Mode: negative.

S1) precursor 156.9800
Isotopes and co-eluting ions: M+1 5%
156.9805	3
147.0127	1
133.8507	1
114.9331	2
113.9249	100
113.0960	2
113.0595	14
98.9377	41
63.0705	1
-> Likely inorganic or metal-containing ion. tR 934 s. CE 21.5.

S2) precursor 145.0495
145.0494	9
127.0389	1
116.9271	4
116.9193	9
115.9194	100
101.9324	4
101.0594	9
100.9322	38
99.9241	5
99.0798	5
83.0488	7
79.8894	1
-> Likely inorganic or metal-containing ion. The spectrum may be mixed. tR 936 s. CE 21.5.

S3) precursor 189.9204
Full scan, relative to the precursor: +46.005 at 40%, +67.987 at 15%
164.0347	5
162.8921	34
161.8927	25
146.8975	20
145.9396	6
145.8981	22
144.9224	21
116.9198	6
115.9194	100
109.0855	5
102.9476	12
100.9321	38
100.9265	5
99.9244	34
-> Likely inorganic or metal-containing ion. tR 936 s. CE 21.5.

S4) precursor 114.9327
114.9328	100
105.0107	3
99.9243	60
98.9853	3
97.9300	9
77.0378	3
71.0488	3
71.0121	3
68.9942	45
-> Likely inorganic or metal-containing ion. This scan alone may not settle the call. The spectrum may be mixed. tR 936 s. CE 21.5.

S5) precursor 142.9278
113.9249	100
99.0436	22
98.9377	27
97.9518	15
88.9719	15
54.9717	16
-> Likely inorganic or metal-containing ion. The spectrum may be mixed. tR 936 s. CE 21.5.

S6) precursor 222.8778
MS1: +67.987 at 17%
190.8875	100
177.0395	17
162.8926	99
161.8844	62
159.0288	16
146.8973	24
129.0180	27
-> Likely inorganic or metal-containing ion. tR 936 s. CE 21.5.

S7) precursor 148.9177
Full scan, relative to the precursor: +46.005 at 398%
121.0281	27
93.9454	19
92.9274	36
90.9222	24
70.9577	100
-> Likely inorganic or metal-containing ion. tR 937 s. CE 21.5.

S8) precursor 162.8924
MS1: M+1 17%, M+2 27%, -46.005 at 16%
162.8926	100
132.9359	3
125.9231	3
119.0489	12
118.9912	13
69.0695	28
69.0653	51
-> Likely inorganic or metal-containing ion. This scan alone may not settle the call. tR 937 s. CE 21.5.

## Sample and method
Species: Solanum lycopersicum
MS platform: Thermo Q Exactive Plus Orbitrap
Preparation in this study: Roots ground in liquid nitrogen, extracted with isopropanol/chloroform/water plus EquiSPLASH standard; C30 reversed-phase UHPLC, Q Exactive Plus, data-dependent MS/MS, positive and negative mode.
Strain: Moneymaker
Extract: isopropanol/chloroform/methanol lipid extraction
Material: roots
Method: C30 reversed phase, negative mode
Treatment: control (no waterlogging)
Title: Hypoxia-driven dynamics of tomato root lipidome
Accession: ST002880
